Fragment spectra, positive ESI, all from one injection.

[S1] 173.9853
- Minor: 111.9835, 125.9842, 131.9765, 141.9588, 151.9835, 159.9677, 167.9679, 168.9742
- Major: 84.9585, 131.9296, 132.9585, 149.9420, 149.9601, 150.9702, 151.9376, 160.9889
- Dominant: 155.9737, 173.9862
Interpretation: Ion formula probably C5H4NO4S+. A better scan would help confirm this. RT = 892 s

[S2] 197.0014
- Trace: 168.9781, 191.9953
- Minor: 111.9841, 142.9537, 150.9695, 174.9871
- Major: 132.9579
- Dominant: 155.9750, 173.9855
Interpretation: Reads as inorganic or metal-containing ion. (p = 0.80). RT = 893 s

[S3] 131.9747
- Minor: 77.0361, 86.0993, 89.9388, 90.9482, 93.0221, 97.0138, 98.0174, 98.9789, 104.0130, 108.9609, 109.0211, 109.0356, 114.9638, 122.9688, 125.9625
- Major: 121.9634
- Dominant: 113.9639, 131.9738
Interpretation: Likely iron adduct ion: FeC2H6NO2+. A better scan would help confirm this. (p = 0.90). RT = 893 s

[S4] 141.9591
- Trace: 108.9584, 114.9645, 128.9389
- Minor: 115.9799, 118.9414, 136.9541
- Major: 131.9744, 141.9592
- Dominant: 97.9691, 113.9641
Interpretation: Reads as inorganic or metal-containing ion. (p = 0.80). RT = 894 s

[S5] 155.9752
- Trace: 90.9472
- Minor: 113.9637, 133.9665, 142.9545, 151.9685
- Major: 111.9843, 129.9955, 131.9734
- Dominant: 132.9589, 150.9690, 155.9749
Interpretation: Reads as inorganic or metal-containing ion. (p = 0.80). RT = 894 s

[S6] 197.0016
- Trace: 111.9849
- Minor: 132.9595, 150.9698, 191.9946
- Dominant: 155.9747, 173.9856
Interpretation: Reads as inorganic or metal-containing ion. (p = 0.80). RT = 895 s

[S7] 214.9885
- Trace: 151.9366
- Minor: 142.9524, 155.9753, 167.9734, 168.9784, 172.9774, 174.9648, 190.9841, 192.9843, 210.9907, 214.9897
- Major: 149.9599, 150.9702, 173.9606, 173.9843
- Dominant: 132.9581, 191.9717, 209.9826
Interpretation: Reads as inorganic or metal-containing ion. (p = 0.80). RT = 895 s

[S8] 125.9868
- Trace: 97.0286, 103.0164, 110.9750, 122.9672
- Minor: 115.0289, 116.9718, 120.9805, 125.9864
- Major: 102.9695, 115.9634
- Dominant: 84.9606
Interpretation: Reads as inorganic or metal-containing ion. (p = 0.80). RT = 895 s

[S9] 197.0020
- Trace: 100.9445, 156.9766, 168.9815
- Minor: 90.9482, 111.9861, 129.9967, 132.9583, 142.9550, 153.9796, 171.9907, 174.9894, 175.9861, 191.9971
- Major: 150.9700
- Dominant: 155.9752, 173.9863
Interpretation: Reads as inorganic or metal-containing ion. (p = 0.80). RT = 901 s

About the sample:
Organism: Mus musculus
Mass spectrometer: Bruker impact HD (Q-TOF)
Preparation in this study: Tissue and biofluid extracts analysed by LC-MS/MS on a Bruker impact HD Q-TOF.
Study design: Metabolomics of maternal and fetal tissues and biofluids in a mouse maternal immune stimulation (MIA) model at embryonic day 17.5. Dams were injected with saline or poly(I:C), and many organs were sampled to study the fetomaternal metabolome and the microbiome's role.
Run details: time: embryonic day 17.5
Data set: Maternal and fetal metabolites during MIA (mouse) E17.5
Tags: Microbiome, pregnancy, fetomaternal
